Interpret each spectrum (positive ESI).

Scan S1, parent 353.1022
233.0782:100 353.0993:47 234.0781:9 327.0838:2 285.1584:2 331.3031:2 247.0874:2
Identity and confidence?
Likely formula C18H18O6 ([M+Na]+, ion C18H18NaO6+). A better scan would help confirm this. (p = 0.91). RT 255 s.
Possible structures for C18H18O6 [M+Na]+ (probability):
4-(2-hydroxybenzoyl)oxybutyl 2-hydroxybenzoate, O=C(OCCCCOC(=O)c1ccccc1O)c1ccccc1O (in silico), p=14%
3-(2-hydroxybenzoyl)oxybutyl 2-hydroxybenzoate, CC(CCOC(=O)c1ccccc1O)OC(=O)c1ccccc1O, p=5%
something else, p=81%

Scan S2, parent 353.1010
233.0766:100[C11H14NaO4+] 353.1004:86[C18H18NaO6+ precursor] 234.0822:12 313.1943:4 245.2410:4 165.1388:3 123.0737:3 131.0849:3 337.2894:3 238.1082:3 290.0153:3 331.2266:3 351.2184:3 331.3118:3 335.1165:3 77.0022:2 93.0667:2 351.2630:2
Best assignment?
Likely formula C18H18O6 ([M+Na]+, ion C18H18NaO6+). A better scan would help confirm this. (p = 0.84). RT 256 s.
Possible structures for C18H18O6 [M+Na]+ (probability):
O=C(OCCOCCOC(=O)c1ccccc1O)c1ccccc1 (in silico), p=18%
something else, p=82%

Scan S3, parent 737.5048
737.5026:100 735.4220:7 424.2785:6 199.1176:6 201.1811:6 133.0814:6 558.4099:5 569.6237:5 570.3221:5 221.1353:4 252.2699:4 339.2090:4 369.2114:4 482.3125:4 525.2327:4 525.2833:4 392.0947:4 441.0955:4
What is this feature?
Best ion formula, uncertain: C36H74NaO13+. This ion alone may not settle the call. RT 257 s.

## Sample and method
Species: Homo sapiens
Mass spectrometer: maXis
Material: feces
Clinical group: healthy
Data set: DrugMetabolism
